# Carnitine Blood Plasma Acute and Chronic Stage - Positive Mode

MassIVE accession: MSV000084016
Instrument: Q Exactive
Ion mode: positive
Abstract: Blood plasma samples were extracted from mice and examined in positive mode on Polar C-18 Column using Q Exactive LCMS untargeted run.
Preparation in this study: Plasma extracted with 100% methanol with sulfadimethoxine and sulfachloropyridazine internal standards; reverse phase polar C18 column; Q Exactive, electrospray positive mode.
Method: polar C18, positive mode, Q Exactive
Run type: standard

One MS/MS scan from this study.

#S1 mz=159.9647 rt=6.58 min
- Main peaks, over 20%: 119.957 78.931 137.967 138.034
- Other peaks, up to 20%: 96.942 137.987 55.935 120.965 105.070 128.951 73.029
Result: Likely inorganic or metal-containing ion. Confidence 0.80.
